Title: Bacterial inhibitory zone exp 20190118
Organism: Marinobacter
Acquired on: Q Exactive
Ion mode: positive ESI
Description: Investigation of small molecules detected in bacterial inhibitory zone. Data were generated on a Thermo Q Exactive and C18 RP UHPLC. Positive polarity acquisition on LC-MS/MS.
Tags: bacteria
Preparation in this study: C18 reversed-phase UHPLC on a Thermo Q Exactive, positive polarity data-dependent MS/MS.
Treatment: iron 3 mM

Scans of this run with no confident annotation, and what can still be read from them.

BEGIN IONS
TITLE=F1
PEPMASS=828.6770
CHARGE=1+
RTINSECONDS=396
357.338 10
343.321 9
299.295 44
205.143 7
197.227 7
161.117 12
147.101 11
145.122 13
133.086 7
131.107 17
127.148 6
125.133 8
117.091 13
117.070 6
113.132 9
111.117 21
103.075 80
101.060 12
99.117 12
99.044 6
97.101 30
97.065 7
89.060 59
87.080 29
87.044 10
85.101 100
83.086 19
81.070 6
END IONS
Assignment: Small ions: 145.122 C8H17O2+, 133.086 C6H13O3+, 131.107 C7H15O2+, 127.148 C9H19+, 125.133 C9H17+, 117.091 C6H13O2+, 117.070 C9H9+, 113.132 C8H17+, 111.117 C8H15+, 103.075 C5H11O2+, 101.060 C5H9O2+, 99.117 C7H15+, 97.101 C7H13+, 97.065 C6H9O+, 89.060 C4H9O2+, 87.080 C5H11O+, 87.044 C4H7O2+, 85.101 C6H13+, 83.086 C6H11+, 81.070 C6H9+. Commonly read as 89.060 (polyethylene glycol unit), though other structures fit.

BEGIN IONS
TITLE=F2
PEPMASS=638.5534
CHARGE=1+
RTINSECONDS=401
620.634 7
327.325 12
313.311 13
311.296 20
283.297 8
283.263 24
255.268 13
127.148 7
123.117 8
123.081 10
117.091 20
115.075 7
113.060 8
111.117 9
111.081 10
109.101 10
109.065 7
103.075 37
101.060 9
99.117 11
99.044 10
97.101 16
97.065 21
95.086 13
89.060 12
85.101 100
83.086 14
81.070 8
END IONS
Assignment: Small ions: 127.148 C9H19+, 123.117 C9H15+, 117.091 C6H13O2+, 115.075 C6H11O2+, 113.060 C6H9O2+, 111.117 C8H15+, 111.081 C7H11O+, 109.101 C8H13+, 109.065 C7H9O+, 103.075 C5H11O2+, 101.060 C5H9O2+, 99.117 C7H15+, 99.044 C5H7O2+, 97.101 C7H13+, 97.065 C6H9O+, 95.086 C7H11+, 89.060 C4H9O2+, 85.101 C6H13+, 83.086 C6H11+, 81.070 C6H9+. Tentative formulas, best first: C42H72NO3+, score 0.28.

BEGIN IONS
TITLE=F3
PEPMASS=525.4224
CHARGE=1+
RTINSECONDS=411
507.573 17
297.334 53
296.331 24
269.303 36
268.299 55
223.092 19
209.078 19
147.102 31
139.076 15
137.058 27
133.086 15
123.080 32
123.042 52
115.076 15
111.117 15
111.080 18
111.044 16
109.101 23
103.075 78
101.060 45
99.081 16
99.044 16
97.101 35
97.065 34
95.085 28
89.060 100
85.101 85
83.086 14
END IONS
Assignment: Small ions: 147.102 C7H15O3+, 139.076 C8H11O2+, 133.086 C6H13O3+, 115.076 C6H11O2+, 111.117 C8H15+, 111.044 C6H7O2+, 109.101 C8H13+, 103.075 C5H11O2+, 101.060 C5H9O2+, 99.081 C6H11O+, 97.101 C7H13+, 97.065 C6H9O+, 95.085 C7H11+, 89.060 C4H9O2+, 85.101 C6H13+, 83.086 C6H11+. Commonly read as 133.086 (polyethylene glycol unit), 89.060 (polyethylene glycol unit), though other structures fit.

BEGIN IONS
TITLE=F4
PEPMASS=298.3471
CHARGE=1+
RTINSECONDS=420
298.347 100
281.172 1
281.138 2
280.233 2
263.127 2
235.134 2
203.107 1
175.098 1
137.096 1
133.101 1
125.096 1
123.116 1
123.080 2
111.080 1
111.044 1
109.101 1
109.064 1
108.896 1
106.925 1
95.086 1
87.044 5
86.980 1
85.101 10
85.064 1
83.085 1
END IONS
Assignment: Composition C20H44N+; not identified further.

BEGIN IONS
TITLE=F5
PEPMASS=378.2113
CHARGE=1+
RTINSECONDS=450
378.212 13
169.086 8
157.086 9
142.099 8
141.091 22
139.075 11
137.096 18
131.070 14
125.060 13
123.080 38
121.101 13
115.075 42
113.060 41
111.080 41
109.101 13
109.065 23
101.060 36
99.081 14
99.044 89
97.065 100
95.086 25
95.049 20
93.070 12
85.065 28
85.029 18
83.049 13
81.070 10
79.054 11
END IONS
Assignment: Ion formula probably C17H32NO8+. This scan alone may not settle the call. Estimated probability 0.90.
Peaks: 378.212 = C17H32NO8+ (precursor) | 169.086 = C9H13O3+ | 157.086 = C8H13O3+ | 141.091 = C8H13O2+ | 139.075 = C8H11O2+ | 137.096 = C9H13O+ | 131.070 = C6H11O3+ | 125.060 = C7H9O2+ | 121.101 = C9H13+ | 115.075 = C6H11O2+ | 113.060 = C6H9O2+ | 111.080 = C7H11O+ | 109.101 = C8H13+ | 109.065 = C7H9O+ | 101.060 = C5H9O2+ | 99.081 = C6H11O+ | 99.044 = C5H7O2+ | 97.065 = C6H9O+ | 95.086 = C7H11+ | 95.049 = C6H7O+ | 93.070 = C7H9+ | 85.065 = C5H9O+ | 85.029 = C4H5O2+ | 83.049 = C5H7O+ | 81.070 = C6H9+ | 79.054 = C6H7+
Ranked candidates for C17H28O8 [M+NH4]+: C(OCC(COCC1CO1)(COCC1CO1)COCC1CO1)C1CO1 20% | other 80%

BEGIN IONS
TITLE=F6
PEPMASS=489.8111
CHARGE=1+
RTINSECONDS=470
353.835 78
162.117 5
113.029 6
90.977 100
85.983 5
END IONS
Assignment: Reads as inorganic or metal-containing ion. Estimated probability 0.65.

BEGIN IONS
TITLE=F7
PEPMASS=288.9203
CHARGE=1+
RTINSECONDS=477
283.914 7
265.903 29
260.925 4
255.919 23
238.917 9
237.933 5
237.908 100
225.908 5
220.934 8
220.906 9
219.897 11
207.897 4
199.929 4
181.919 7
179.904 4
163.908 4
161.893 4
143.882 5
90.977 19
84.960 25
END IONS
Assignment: Reads as inorganic or metal-containing ion. This scan alone may not settle the call. Estimated probability 0.71.

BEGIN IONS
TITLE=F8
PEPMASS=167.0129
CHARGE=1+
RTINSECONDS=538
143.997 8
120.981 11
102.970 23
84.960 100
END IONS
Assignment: Reads as inorganic or metal-containing ion. Estimated probability 0.80.
